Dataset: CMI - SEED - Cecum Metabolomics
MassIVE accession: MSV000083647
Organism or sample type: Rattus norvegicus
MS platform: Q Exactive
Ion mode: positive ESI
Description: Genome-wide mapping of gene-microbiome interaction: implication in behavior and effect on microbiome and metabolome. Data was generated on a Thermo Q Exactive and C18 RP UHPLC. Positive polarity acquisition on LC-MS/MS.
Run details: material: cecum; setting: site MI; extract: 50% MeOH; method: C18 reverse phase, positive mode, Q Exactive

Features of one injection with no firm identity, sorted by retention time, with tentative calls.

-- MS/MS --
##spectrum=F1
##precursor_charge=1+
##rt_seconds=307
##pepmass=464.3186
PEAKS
1. 75.027	1.000 (C3H7S+)
2. 92.053	0.299 (C3H10NS+)
3. 107.086	0.056 (C8H11+)
4. 145.101	0.031
5. 159.117	0.061 (C12H15+)
6. 174.095	0.124 (C8H16NOS+)
7. 199.148	0.080 (C15H19+)
8. 209.132	0.124 (C16H17+)
9. 213.164	0.098 (C16H21+)
10. 227.144	0.094 (C16H19O+)
11. 227.179	0.108 (C17H23+)
12. 319.242	0.180 (C24H31+)
13. 337.253	0.253 (C24H33O+)
14. 338.255	0.033
15. 380.296	0.032
16. 428.298	0.510 (C27H42NOS+)
17. 429.302	0.114
18. 446.308	0.066 (C27H44NO2S+)
Interpretation: Tentatively CSCCNC(=O)CCC(C)C1CCC2C3C(O)CC4CC(O)CCC4(C)C3CC(O)C12C (C27H47NO4S, [M+H-H2O]+). Class: Steroids and steroid derivatives. (p = 0.57).
Candidates for C27H47NO4S [M+H-H2O]+, with the chance of each: CSCCNC(=O)CCC(C)C1CCC2C3C(O)CC4CC(O)CCC4(C)C3CC(O)C12C: 57% | CSCCNC(=O)CCC(C)C1CCC2C3C(O)C(O)C4CC(O)CCC4(C)C3CCC12C: 9% | other: 34%

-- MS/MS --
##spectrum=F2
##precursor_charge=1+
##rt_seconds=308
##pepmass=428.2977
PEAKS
1. 75.027	1.000 (C3H7S+)
2. 92.053	0.249 (C3H10NS+)
3. 107.086	0.050 (C8H11+)
4. 133.101	0.045 (C10H13+)
5. 145.101	0.055 (C11H13+)
6. 147.117	0.058 (C11H15+)
7. 159.117	0.068 (C12H15+)
8. 174.095	0.118 (C8H16NOS+)
9. 199.148	0.069 (C15H19+)
10. 209.133	0.110 (C16H17+)
11. 211.148	0.048 (C16H19+)
12. 213.164	0.092 (C16H21+)
13. 227.144	0.087 (C16H19O+)
14. 227.179	0.075 (C17H23+)
15. 241.196	0.050 (C18H25+)
16. 319.242	0.166 (C24H31+)
17. 337.252	0.254 (C24H33O+)
18. 428.298	0.387 (precursor)
Interpretation: Tentative composition C27H42NOS+. (p = 0.51).
Candidates for C27H45NO3S [M+H-2H2O]+, with the chance of each: CSCCNC(=O)CCC(C)C1CCC2C3C=CC4CC(O)CCC4(C)C3CC(O)C12C (in silico): 19% | other: 81%

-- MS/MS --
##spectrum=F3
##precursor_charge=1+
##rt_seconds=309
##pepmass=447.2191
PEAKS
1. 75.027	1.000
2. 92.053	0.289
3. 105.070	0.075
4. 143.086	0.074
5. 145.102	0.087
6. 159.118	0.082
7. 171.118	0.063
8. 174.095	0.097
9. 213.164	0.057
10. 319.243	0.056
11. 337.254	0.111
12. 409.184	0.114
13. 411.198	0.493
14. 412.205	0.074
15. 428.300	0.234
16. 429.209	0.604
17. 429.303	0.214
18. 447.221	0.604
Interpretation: Precursor loses H2O to 429.209, 2 H2O to 411.198. Small ions: 105.070 C8H9+. Ranked ion formulas (unconfirmed): C25H35O5S+, score 0.31. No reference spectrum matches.

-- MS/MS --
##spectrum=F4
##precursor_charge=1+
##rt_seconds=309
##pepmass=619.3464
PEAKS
1. 148.073	0.256 (C7H11NNaO+)
2. 184.073	0.036
3. 202.084	0.960 (C10H13NNaO2+)
4. 203.087	0.056
5. 315.167	1.000
6. 316.171	0.101
7. 327.168	0.213 (C17H24N2NaO3+)
8. 328.169	0.022
9. 619.346	0.022 (precursor)
Interpretation: [M+Na]+ of C33H48N4O6, probably Stercobilinogen, CCC1C(=O)NC(Cc2[nH]c(Cc3[nH]c(CC4NC(=O)C(C)C4CC)c(C)c3CCC(=O)O)c(CCC(=O)O)c2C)C1C. (p = 0.77).
Candidates for C33H48N4O6 [M+Na]+, with the chance of each: Stercobilinogen, CCC1C(=O)NC(Cc2[nH]c(Cc3[nH]c(CC4NC(=O)C(C)C4CC)c(C)c3CCC(=O)O)c(CCC(=O)O)c2C)C1C: 77% | other: 23%

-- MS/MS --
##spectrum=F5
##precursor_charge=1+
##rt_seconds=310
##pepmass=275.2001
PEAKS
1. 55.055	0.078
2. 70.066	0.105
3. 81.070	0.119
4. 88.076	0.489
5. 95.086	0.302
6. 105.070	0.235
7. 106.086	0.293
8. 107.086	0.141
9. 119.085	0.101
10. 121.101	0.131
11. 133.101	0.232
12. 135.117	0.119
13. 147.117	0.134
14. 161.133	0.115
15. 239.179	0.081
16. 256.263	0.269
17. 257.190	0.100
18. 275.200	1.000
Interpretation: Precursor loses H2O to 257.190, 2 H2O to 239.179. Small ions: 161.133 C12H17+, 147.117 C11H15+, 135.117 C10H15+, 133.101 C10H13+, 121.101 C9H13+, 119.085 C9H11+, 107.086 C8H11+, 105.070 C8H9+, 95.086 C7H11+, 81.070 C6H9+, 70.066 C4H8N+, 55.055 C4H7+. Possible markers: 70.066 (proline immonium). No formula scored well. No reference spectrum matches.

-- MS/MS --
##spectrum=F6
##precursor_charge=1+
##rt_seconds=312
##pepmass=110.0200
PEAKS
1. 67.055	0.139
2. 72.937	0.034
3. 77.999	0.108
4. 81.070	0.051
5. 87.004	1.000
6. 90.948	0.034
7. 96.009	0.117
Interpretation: No formula scored well. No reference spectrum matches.

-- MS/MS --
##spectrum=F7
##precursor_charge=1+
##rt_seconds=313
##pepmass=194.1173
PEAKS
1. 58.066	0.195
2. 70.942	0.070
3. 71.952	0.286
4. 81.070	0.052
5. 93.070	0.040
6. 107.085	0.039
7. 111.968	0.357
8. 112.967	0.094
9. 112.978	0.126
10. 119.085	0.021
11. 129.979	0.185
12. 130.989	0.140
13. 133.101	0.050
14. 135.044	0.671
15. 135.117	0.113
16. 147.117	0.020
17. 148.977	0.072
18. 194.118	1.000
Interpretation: C11H16NO2+; most likely C11H16NO2 as [M]+. No structure assigned.

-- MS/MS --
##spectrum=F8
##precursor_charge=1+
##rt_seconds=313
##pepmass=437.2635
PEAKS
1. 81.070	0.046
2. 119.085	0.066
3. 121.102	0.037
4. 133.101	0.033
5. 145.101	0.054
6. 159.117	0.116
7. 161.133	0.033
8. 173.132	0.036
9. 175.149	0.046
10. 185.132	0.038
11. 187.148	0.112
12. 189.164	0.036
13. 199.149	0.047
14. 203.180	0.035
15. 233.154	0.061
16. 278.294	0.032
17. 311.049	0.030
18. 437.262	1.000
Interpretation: Small ions: 173.132 C13H17+, 159.117 C12H15+, 145.101 C11H13+, 133.101 C10H13+, 121.102 C9H13+, 119.085 C9H11+, 81.070 C6H9+. No formula scored well. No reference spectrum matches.

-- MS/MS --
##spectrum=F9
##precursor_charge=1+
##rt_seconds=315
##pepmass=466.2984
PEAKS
1. 75.027	1.000 (C3H7S+)
2. 75.879	0.054
3. 92.053	0.230 (C3H10NS+)
4. 112.925	0.059
5. 126.022	0.281 (C2H8NO3S+)
6. 193.782	0.060
7. 225.226	0.061
8. 341.287	0.067 (C21H41OS+)
9. 430.317	0.072
Interpretation: Tentative composition C26H44NO4S+. (p = 0.62)

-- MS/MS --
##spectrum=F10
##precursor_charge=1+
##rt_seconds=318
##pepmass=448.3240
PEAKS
1. 75.027	1.000 (C3H7S+)
2. 81.070	0.118 (C6H9+)
3. 92.053	0.274 (C3H10NS+)
4. 119.086	0.031
5. 135.117	0.066 (C10H15+)
6. 147.117	0.076 (C11H15+)
7. 159.117	0.036
8. 161.133	0.119 (C12H17+)
9. 174.096	0.082 (C8H16NOS+)
10. 175.149	0.110 (C13H19+)
11. 177.128	0.069 (C12H17O+)
12. 201.165	0.073 (C15H21+)
13. 215.181	0.036
14. 321.259	0.101
15. 339.270	0.144
16. 430.315	0.440 (C27H44NOS+)
17. 431.320	0.076
18. 448.324	0.203 (precursor)
Interpretation: Tentative composition C27H46NO2S+. (p = 0.58).
Candidates for C27H47NO3S [M+H-H2O]+, with the chance of each: CSCCNC(=O)CCC(C)C1CCC2C3C(O)CC4CC(O)CCC4(C)C3CCC12C: 41% | CSCCNC(=O)CCC(C)C1CCC2C3CCC4CC(O)CCC4(C)C3CC(O)C12C: 5% | other: 54%

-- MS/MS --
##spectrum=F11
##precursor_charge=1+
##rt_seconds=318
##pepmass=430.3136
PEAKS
1. 75.027	1.000 (C3H7S+)
2. 81.070	0.146 (C6H9+)
3. 92.053	0.251 (C3H10NS+)
4. 105.070	0.049 (C8H9+)
5. 107.086	0.061 (C8H11+)
6. 119.086	0.049 (C9H11+)
7. 133.101	0.082 (C10H13+)
8. 149.132	0.057 (C11H17+)
9. 159.117	0.041 (C12H15+)
10. 161.132	0.079 (C12H17+)
11. 174.095	0.069 (C8H16NOS+)
12. 175.148	0.066 (C13H19+)
13. 201.164	0.083 (C15H21+)
14. 215.180	0.140 (C16H23+)
15. 252.194	0.048
16. 298.685	0.041
17. 321.256	0.056
18. 430.314	0.413 (precursor)
Interpretation: C27H44NOS+; most likely C27H47NO3S as [M+H-2H2O]+. No structure assigned. (p = 0.79).
Candidates for C27H47NO3S [M+H-2H2O]+, with the chance of each: CSCCNC(=O)CCC(C)C1CCC2C3C(O)CC4CC(O)CCC4(C)C3CCC12C: 24% | CSCCNC(=O)CCC(C)C1CCC2C3CC(O)C4CC(O)CCC4(C)C3CCC12C (in silico): 11% | CSCCNC(=O)CCC(C)C1CCC2C3CCC4CC(O)CCC4(C)C3CC(O)C12C: 4% | other: 61%

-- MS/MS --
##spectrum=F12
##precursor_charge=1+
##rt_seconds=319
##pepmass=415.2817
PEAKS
1. 81.070	0.019 (C6H9+)
2. 93.070	0.021 (C7H9+)
3. 95.086	0.025 (C7H11+)
4. 107.085	0.020 (C8H11+)
5. 119.086	0.207 (C9H11+)
6. 137.111	0.016
7. 161.133	0.020 (C12H17+)
8. 365.093	0.017
9. 375.250	0.037 (C21H36NaO4+)
10. 397.269	0.061
11. 415.281	1.000 (precursor)
Interpretation: C24H40NaO4+; most likely C24H40O4 as [M+Na]+. No structure assigned. (p = 0.87).
Candidates for C24H40O4 [M+Na]+, with the chance of each: Deoxycholic acid, CC(CCC(=O)O)C1CCC2C3CCC4CC(O)CCC4(C)C3CC(O)C12C: 18% | Hyodeoxycholic acid, CC(CCC(=O)O)C1CCC2C3CC(O)C4CC(O)CCC4(C)C3CCC12C: 7% | Isodeoxycholic acid, CC(CCC(=O)O)C1CCC2C3C(O)CC4CCCCC4(C)C3CC(O)C12C: 6% | CCCCC1(C(O)C=CC2CCC(=O)C2CCCCCCCC(=O)O)CCC1: 5% | other: 64%

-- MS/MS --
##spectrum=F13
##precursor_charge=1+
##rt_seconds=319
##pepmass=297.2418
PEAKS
1. 67.055	0.453 (C5H7+)
2. 69.070	0.217 (C5H9+)
3. 71.049	0.115 (C4H7O+)
4. 79.055	0.114 (C6H7+)
5. 81.070	0.840 (C6H9+)
6. 83.086	0.139 (C6H11+)
7. 95.085	1.000 (C7H11+)
8. 107.086	0.131 (C8H11+)
9. 109.101	0.589 (C8H13+)
10. 119.085	0.133 (C9H11+)
11. 121.101	0.270 (C9H13+)
12. 123.117	0.275 (C9H15+)
13. 133.101	0.117 (C10H13+)
14. 232.928	0.300
15. 250.938	0.259
16. 261.221	0.232 (C18H29O+)
17. 279.232	0.439 (C18H31O2+)
18. 297.244	0.286 (precursor)
Interpretation: A weak lead: FA 18:1;O2, C18H34O4, [M+H-H2O]+. (p = 0.54)

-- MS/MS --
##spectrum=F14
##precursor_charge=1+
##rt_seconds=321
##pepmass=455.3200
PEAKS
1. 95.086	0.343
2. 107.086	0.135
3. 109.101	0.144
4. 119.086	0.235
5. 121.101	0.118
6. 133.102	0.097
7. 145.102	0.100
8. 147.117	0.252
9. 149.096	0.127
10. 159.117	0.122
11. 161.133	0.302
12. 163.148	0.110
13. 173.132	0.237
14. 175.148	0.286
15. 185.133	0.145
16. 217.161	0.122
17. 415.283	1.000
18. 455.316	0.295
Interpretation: Small ions: 173.132 C13H17+, 163.148 C12H19+, 161.133 C12H17+, 159.117 C12H15+, 149.096 C10H13O+, 147.117 C11H15+, 145.102 C11H13+, 133.102 C10H13+, 121.101 C9H13+, 119.086 C9H11+, 109.101 C8H13+, 107.086 C8H11+, 95.086 C7H11+. No formula scored well. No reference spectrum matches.

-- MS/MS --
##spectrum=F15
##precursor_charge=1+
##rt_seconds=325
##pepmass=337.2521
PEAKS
1. 81.070	0.067 (C6H9+)
2. 95.085	0.097 (C7H11+)
3. 107.085	0.078 (C8H11+)
4. 119.086	0.068 (C9H11+)
5. 143.085	0.079 (C11H11+)
6. 145.101	0.141 (C11H13+)
7. 171.117	0.073 (C13H15+)
8. 199.148	0.072 (C15H19+)
9. 209.132	0.222 (C16H17+)
10. 211.148	0.086 (C16H19+)
11. 225.164	0.075 (C17H21+)
12. 227.143	0.180 (C16H19O+)
13. 237.163	0.127 (C18H21+)
14. 255.174	0.186 (C18H23O+)
15. 281.189	0.068
16. 309.256	0.137
17. 319.241	0.358 (C24H31+)
18. 337.254	1.000 (precursor)
Interpretation: Tentative composition C24H33O+. A better scan would help confirm this. (p = 0.88)

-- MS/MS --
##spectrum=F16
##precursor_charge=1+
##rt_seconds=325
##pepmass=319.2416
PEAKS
1. 53.995	0.034
2. 81.070	0.064 (C6H9+)
3. 95.086	0.102 (C7H11+)
4. 117.099	0.042
5. 119.086	0.071 (C9H11+)
6. 163.870	0.046
7. 195.118	0.044
8. 209.133	0.100 (C16H17+)
9. 211.149	0.055 (C16H19+)
10. 225.165	0.043 (C17H21+)
11. 227.179	0.061 (C17H23+)
12. 268.304	0.050
13. 319.242	1.000 (precursor)
Interpretation: Tentative composition C24H31+. A better scan would help confirm this. (p = 0.73)

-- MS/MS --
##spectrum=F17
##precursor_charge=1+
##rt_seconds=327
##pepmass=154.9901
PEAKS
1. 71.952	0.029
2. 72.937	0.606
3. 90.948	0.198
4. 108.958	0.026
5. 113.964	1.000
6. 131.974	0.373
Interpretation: Reads as inorganic or metal-containing ion. (p = 0.80)

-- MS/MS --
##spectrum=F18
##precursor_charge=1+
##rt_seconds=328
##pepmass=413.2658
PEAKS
1. 81.070	0.020 (C6H9+)
2. 95.085	0.036 (C7H11+)
3. 105.070	0.018 (C8H9+)
4. 107.085	0.028 (C8H11+)
5. 109.101	0.018 (C8H13+)
6. 119.085	0.021 (C9H11+)
7. 123.117	0.064 (C9H15+)
8. 145.101	0.083 (C11H13+)
9. 157.100	0.017 (C12H13+)
10. 159.117	0.021 (C12H15+)
11. 161.132	0.019 (C12H17+)
12. 173.132	0.019 (C13H17+)
13. 213.164	0.026 (C16H21+)
14. 253.193	0.031
15. 377.320	0.024
16. 395.332	0.131
17. 396.334	0.021
18. 413.265	1.000 (precursor)
Interpretation: C24H38NaO4+; most likely C24H38O4 as [M+Na]+. No structure assigned. (p = 0.81).
Candidates for C24H38O4 [M+Na]+, with the chance of each: Apocholic acid, CC(CCC(=O)O)C1CCC2=C3CCC4CC(O)CCC4(C)C3CC(O)C21C: 30% | 3a,7k-chenodeoxy-cholic-acid, CC(CCC(=O)O)C1CCC2C3C(=O)CC4CC(O)CCC4(C)C3CCC12C: 19% | COC(=O)CC(C)C1CCC2C3C(O)CC4CC(=O)CCC4(C)C3CCC12C: 5% | other: 46%

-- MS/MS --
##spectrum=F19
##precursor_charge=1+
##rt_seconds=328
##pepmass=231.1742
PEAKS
1. 58.066	0.913
2. 62.061	0.108
3. 63.966	0.104
4. 93.071	0.118 (C7H9+)
5. 95.086	0.126 (C7H11+)
6. 107.086	0.153 (C8H11+)
7. 109.102	0.128 (C8H13+)
8. 119.086	0.154 (C9H11+)
9. 131.086	0.168 (C10H11+)
10. 133.101	0.209 (C10H13+)
11. 135.116	0.136 (C10H15+)
12. 145.101	0.128 (C11H13+)
13. 157.101	0.243 (C12H13+)
14. 159.118	0.213 (C12H15+)
15. 171.117	0.149 (C13H15+)
16. 173.133	0.247 (C13H17+)
17. 213.165	0.146 (C16H21+)
18. 231.174	1.000 (precursor)
Interpretation: Composition C16H23O+; not identified further. (p = 0.99)

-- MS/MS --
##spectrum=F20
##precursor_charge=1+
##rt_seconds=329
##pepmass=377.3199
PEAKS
1. 67.034	0.062
2. 81.070	0.086 (C6H9+)
3. 95.086	0.064 (C7H11+)
4. 107.085	0.088 (C8H11+)
5. 143.085	0.082 (C11H11+)
6. 159.116	0.091 (C12H15+)
7. 225.163	0.102 (C17H21+)
8. 251.179	0.135 (C19H23+)
9. 307.240	0.073
10. 340.761	0.074
11. 377.320	1.000 (precursor)
Interpretation: Tentatively 1alpha-hydroxyvitamin D2, C=C1C(=CC=C2CCCC3(C)C2CCC3C(C)C=CC(C)C(C)C)CC(O)CC1O (C28H44O2, [M+H-2H2O]+). (p = 0.63).
Candidates for C28H44O2 [M+H-2H2O]+, with the chance of each: 1alpha-hydroxyvitamin D2, C=C1C(=CC=C2CCCC3(C)C2CCC3C(C)C=CC(C)C(C)C)CC(O)CC1O: 63% | CC(C)C(C)C=CC(C)C1CCC2C3=CC=C4CC(O)CC(O)C4(C)C3CCC21C: 4% | other: 33%

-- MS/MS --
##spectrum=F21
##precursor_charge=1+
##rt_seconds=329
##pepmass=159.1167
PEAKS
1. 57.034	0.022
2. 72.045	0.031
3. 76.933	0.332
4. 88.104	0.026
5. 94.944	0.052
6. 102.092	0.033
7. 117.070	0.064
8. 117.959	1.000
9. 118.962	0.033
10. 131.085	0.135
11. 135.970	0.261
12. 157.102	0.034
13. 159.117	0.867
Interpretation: Composition C12H15+; not identified further. Possibly formed in the source. Much of the strong signal is not assigned to this ion.

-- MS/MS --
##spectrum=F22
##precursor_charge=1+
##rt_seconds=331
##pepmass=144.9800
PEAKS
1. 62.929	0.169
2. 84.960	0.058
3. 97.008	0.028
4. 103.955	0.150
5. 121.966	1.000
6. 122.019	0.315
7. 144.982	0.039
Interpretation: Reads as inorganic or metal-containing ion. (p = 0.80)

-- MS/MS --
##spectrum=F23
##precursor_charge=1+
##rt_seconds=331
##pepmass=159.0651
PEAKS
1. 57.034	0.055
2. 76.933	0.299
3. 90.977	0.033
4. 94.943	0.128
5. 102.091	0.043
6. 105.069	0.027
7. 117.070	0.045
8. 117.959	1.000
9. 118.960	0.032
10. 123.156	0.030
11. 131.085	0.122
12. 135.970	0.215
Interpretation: Reads as inorganic or metal-containing ion. (p = 0.80)

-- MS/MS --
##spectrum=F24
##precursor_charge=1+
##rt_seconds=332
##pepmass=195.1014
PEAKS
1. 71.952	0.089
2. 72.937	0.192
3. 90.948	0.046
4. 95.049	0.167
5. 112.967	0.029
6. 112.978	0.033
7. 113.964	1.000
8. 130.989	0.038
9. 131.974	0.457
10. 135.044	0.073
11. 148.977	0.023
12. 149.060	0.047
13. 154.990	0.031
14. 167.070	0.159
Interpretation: C11H15O3+; most likely C11H14O3 as [M+H]+. No structure assigned. Much of the strong signal is not assigned to this ion.

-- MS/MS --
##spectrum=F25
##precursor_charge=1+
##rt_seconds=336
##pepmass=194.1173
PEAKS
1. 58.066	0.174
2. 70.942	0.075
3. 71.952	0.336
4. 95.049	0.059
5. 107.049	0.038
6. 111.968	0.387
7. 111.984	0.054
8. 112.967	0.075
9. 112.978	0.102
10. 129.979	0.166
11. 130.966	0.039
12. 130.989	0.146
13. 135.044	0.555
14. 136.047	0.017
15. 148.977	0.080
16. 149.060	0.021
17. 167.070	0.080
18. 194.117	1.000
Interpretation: C11H16NO2+; most likely C11H16NO2 as [M]+. No structure assigned.
